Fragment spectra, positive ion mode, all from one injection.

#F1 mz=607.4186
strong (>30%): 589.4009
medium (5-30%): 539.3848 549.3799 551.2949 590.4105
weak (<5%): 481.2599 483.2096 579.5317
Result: Tentative composition C35H59O8+. A better scan would help confirm this. Observed at 10.8 min.

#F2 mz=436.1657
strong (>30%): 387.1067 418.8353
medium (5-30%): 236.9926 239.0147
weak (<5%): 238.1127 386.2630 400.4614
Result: Tentative composition C24H23FN3O4+. Some main peaks are unassigned, so the spectrum may be mixed. Observed at 10.4 min.

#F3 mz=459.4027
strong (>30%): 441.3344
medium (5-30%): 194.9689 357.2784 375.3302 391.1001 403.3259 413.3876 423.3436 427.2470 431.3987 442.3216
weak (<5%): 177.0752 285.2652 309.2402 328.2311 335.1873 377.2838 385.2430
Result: Tentative composition C27H55O5+. A better scan would help confirm this. Some main peaks are unassigned, so the spectrum may be mixed. Observed at 10.8 min.

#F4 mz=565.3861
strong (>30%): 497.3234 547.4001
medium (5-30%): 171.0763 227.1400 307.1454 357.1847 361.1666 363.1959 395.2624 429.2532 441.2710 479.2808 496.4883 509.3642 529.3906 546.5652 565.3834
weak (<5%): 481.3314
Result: Tentative composition C36H53O5+. A better scan would help confirm this. Some main peaks are unassigned, so the spectrum may be mixed. Observed at 10.9 min.

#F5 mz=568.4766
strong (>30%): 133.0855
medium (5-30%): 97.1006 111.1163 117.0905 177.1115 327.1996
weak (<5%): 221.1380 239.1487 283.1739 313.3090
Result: [M+NH4]+ of C30H62O8; a weak lead is CCCCCCCCCCCCCCCCOCCOCCOCCOCCOCCOCCOCCO or something close to it. Class: Organooxygen compounds. Confidence 0.64. Observed at 10.9 min.
Annotated peaks: 327.1996: C14H31O8+; 117.0905: C6H13O2+; 111.1163: C8H15+; 97.1006: C7H13+
Structure candidates for C30H62O8 [M+NH4]+, most likely first: CCCCCCCCCCCCCCCCOCCOCCOCCOCCOCCOCCOCCO, p=64%; something else, p=36%

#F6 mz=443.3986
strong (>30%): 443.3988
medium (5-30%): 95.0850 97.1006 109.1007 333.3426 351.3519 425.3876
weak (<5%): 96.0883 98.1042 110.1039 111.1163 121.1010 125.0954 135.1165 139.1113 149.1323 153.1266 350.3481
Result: Tentative composition C27H53O4+. The selected precursor is its M+2 isotope peak. Observed at 10.8 min.

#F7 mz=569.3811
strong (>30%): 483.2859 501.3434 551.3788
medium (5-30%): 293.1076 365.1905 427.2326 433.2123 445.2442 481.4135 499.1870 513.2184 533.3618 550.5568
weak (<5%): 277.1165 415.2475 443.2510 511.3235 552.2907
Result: Composition C35H53O6+; not identified further. A better scan would help confirm this. Some main peaks are unassigned, so the spectrum may be mixed. Observed at 10.3 min.

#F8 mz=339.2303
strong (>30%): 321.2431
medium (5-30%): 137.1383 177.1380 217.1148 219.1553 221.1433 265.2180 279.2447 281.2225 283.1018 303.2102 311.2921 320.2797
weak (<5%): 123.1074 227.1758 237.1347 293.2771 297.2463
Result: Tentative composition C23H31O2+. Possibly formed in the source. Observed at 10.6 min.

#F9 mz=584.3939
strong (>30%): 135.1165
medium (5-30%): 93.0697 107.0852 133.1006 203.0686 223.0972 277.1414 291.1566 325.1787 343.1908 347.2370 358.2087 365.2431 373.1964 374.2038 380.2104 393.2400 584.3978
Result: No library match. No confident formula. Small ions: 135.1165 C10H15+, 133.1006 C10H13+, 107.0852 C8H11+, 93.0697 C7H9+. Observed at 10.7 min.

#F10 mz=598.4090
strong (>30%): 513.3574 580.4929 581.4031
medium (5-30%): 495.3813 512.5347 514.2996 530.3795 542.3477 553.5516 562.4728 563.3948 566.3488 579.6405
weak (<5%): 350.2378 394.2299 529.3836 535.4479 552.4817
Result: Tentative composition C36H56NO6+. This ion alone may not settle the call. Confidence 0.72. Observed at 10.8 min.
Annotated peaks: 581.4031: C36H55NO5+•; 563.3948: C36H53NO4+•; 542.3477: C32H48NO6+ (loss of C4H8); 530.3795: C32H52NO5+ (loss of C4H4O); 513.3574: C32H49O5+ (loss of C4H7NO); 495.3813: C33H51O3+

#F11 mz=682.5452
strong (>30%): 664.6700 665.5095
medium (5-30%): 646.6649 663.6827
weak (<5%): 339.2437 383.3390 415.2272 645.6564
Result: Reads as inorganic or metal-containing ion. Confidence 0.80. Observed at 10.7 min.

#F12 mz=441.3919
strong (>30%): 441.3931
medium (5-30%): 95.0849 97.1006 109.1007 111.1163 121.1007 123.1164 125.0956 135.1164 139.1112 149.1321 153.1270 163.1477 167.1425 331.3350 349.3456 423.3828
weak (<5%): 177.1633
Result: Tentatively the lipid MG 24:1 (C27H52O4, [M+H]+). Confidence 0.67. Observed at 10.5 min.
Annotated peaks: 441.3931: C27H53O4+ precursor; 423.3828: C27H51O3+ (loss of H2O); 349.3456: C24H45O+ (loss of C3H8O3); 331.3350: C24H43+; 177.1633: C13H21+; 167.1425: C11H19O+; 163.1477: C12H19+; 153.1270: C10H17O+; 149.1321: C11H17+; 139.1112: C9H15O+; 135.1164: C10H15+; 125.0956: C8H13O+; 123.1164: C9H15+; 121.1007: C9H13+; 111.1163: C8H15+; 109.1007: C8H13+; 97.1006: C7H13+; 95.0849: C7H11+

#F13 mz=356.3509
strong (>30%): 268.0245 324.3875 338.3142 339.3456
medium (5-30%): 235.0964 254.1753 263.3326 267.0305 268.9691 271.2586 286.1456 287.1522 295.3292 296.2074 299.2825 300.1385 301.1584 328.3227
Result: Tentative composition C22H46NO2+. Observed at 10.5 min.

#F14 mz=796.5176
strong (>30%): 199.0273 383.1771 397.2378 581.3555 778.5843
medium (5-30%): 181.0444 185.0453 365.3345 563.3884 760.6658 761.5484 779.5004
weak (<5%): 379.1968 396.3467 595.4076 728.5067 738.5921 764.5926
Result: Composition C43H74NO12+; not identified further. A better scan would help confirm this. Confidence 0.98. Observed at 10.4 min.
Annotated peaks: 581.3555: C31H51NO9+•; 397.2378: C25H33O4+; 383.1771: C30H23+; 379.1968: C17H31O9+

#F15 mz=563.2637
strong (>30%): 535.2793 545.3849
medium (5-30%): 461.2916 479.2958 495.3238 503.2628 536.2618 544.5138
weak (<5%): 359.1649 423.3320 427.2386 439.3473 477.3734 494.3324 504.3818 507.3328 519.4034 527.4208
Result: Tentative composition C34H35N4O4+. A better scan would help confirm this. Some main peaks are unassigned, so the spectrum may be mixed. Observed at 10.6 min.

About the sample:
Source given for the study: soil microbial community
MS platform: LTQ Orbitrap Velos Pro
Preparation in this study: Soil extracted with MPLEx (chloroform/methanol/water); lipid layer analysed by reversed-phase LC-MS/MS (CSH C18, 34 min gradient) on an LTQ Orbitrap Velos Pro, positive mode, HCD and CID.
Run details: method: LC-MS/MS positive mode, reversed-phase lipidomics; material: arid grassland soil; treatment: rewetting with water to 19% gravimetric water; time: 30 min after wet-up
Dataset: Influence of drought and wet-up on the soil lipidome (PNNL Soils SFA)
Keywords: soil lipidomics, drought, wet-up
Accession: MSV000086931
